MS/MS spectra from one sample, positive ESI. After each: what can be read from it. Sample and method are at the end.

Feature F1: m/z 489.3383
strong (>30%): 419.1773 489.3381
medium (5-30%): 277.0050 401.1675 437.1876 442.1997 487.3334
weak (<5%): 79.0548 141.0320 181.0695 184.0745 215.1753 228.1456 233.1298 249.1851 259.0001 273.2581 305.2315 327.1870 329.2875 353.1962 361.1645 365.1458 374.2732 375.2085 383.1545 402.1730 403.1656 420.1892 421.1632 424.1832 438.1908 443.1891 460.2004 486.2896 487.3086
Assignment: Best ion formula, uncertain: C24H50NaO8+. Another ion of the same compound would help confirm this. Retention 5.7 min.

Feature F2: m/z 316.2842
strong (>30%): 106.0858 [C4H12NO2+] 316.2839 [C18H38NO3+ precursor]
medium (5-30%): 88.0754 [C4H10NO+] 107.0890 255.2292 298.2721
weak (<5%): 256.2360
Assignment: C18H38NO3+; most likely C18H37NO3 as [M+H]+. No structure assigned. A better scan would help confirm this. Retention 5.8 min.
Candidates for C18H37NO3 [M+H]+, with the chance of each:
  N,N-bis(2-hydroxyethyl)tetradecanamide, CCCCCCCCCCCCCC(=O)N(CCO)CCO (0.17)
  none of these (0.83)

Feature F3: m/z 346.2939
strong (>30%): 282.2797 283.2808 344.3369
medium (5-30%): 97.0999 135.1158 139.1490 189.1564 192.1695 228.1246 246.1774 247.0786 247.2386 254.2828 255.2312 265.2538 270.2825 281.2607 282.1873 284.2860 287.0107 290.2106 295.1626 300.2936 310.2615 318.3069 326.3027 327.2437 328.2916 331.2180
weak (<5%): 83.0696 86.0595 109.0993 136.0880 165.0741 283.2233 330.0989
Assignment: Composition C19H40NO4+; not identified further. A better scan would help confirm this. Some main peaks are unassigned, so the spectrum may be mixed. Retention 5.8 min.

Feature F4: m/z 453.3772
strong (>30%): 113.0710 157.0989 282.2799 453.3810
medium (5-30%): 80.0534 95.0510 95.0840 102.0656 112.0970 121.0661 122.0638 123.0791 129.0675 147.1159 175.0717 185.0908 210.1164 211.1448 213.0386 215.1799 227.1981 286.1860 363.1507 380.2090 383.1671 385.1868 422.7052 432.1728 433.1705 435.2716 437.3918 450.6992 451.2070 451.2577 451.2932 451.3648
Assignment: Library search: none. No formula scored well. By mass alone: 147.1159 C11H15+, 113.0710 C5H9N2O+, 102.0656 C3H8N3O+. Retention 5.8 min.

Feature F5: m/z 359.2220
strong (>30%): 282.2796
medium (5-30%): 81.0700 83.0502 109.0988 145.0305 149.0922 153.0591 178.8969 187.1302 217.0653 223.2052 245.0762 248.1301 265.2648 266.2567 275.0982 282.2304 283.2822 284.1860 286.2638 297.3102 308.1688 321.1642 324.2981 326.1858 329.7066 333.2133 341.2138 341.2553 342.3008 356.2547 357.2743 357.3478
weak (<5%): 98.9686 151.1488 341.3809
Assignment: Best ion formula, uncertain: C22H31O4+. Some main peaks are unassigned, so the spectrum may be mixed. Retention 5.8 min.

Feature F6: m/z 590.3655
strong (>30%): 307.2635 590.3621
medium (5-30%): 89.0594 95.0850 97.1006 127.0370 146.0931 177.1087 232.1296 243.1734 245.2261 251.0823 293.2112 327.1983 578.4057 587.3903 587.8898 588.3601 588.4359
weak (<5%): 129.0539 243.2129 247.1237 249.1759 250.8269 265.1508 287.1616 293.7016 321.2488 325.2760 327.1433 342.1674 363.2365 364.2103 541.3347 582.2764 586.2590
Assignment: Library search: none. No formula scored well. By mass alone: 97.1006 C7H13+, 95.0850 C7H11+, 89.0594 C4H9O2+. Possible markers: 89.0594 (polyethylene glycol unit). Retention 5.9 min.

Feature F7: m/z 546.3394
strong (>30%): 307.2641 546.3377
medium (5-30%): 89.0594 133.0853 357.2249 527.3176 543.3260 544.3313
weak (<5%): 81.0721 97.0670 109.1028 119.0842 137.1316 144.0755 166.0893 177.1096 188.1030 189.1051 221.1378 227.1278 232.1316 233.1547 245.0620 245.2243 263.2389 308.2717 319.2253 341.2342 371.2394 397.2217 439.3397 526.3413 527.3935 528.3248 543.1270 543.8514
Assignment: Best ion formula, uncertain: C29H49NNaO7+. Retention 5.9 min.

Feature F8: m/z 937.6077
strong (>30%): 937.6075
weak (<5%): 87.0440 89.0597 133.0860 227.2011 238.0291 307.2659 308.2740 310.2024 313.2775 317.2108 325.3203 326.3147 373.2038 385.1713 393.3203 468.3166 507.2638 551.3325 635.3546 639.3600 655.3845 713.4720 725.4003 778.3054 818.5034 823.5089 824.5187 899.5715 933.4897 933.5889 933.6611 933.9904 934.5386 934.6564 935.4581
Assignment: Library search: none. No formula scored well. By mass alone: 133.0860 C6H13O3+, 89.0597 C4H9O2+, 87.0440 C4H7O2+. Possible markers: 133.0860 (polyethylene glycol unit), 89.0597 (polyethylene glycol unit). Retention 5.9 min.

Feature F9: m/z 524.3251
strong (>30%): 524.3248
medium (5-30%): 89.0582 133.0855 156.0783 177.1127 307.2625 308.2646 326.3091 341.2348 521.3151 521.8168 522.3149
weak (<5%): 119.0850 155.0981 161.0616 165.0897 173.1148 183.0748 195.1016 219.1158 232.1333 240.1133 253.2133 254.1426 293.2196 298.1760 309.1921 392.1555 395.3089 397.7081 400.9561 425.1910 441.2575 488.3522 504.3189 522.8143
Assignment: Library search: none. No formula scored well. Precursor loses HF to 504.3189. By mass alone: 133.0855 C6H13O3+, 119.0850 C9H11+. Possible markers: 133.0855 (polyethylene glycol unit). Retention 5.9 min.

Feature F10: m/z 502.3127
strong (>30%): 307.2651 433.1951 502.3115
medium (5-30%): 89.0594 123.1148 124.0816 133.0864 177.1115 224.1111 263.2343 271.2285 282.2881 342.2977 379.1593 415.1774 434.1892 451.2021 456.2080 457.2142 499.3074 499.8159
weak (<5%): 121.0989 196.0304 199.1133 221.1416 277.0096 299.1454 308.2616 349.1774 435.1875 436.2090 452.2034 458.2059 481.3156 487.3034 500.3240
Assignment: Best ion formula, uncertain: C27H45NNaO6+. A better scan would help confirm this. Retention 5.9 min.

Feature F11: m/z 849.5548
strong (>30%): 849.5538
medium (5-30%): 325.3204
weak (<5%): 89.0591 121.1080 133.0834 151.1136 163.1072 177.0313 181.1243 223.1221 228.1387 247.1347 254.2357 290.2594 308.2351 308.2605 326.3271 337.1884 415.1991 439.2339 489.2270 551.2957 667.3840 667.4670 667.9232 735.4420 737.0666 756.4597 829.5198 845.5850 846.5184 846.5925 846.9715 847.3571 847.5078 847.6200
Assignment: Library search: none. No formula scored well. By mass alone: 163.1072 C6H15N2O3+, 89.0591 C4H9O2+. Retention 5.9 min.

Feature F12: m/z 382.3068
strong (>30%): 144.0766 [C5H10N3O2+] 382.3061 [C21H40N3O3+ precursor]
medium (5-30%): 127.0500 [C5H7N2O2+] 145.0786 341.2138 359.2259
weak (<5%): 239.2340 360.2296
Assignment: Best ion formula, uncertain: C21H40N3O3+. A better scan would help confirm this. Retention 6.0 min.

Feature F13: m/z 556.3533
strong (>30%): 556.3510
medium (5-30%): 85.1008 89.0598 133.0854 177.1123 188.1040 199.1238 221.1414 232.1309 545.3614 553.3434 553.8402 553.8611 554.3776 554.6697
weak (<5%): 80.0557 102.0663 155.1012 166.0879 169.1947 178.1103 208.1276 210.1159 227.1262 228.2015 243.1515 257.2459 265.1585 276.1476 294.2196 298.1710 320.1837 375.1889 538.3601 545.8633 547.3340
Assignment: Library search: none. No formula scored well. By mass alone: 169.1947 C12H25+, 89.0598 C4H9O2+, 85.1008 C6H13+. Possible markers: 89.0598 (polyethylene glycol unit). Retention 6.0 min.

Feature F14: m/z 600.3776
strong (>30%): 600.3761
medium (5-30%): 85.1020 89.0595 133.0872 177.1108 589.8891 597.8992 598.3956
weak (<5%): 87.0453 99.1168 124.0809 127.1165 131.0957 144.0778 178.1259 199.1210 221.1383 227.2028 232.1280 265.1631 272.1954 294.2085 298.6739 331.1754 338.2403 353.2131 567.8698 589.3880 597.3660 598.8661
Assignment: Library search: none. No formula scored well. By mass alone: 99.1168 C7H15+, 89.0595 C4H9O2+. Possible markers: 89.0595 (polyethylene glycol unit). Retention 6.0 min.

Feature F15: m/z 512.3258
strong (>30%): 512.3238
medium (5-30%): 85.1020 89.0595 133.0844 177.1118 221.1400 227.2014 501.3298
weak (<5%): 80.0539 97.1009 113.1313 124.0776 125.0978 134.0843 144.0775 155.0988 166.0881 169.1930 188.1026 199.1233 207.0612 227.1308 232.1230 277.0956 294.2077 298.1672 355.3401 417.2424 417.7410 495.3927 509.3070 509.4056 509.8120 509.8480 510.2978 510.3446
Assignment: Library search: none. No formula scored well. By mass alone: 97.1009 C7H13+, 89.0595 C4H9O2+. Possible markers: 89.0595 (polyethylene glycol unit). Retention 6.0 min.

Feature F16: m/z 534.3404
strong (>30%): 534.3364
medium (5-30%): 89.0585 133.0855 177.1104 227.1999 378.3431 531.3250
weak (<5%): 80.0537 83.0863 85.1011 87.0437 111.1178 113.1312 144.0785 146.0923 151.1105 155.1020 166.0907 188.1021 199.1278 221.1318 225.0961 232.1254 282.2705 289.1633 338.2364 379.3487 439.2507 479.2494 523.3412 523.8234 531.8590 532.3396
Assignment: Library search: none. No formula scored well. By mass alone: 146.0923 C5H12N3O2+, 133.0855 C6H13O3+, 87.0437 C4H7O2+, 85.1011 C6H13+. Possible markers: 133.0855 (polyethylene glycol unit). Retention 6.0 min.
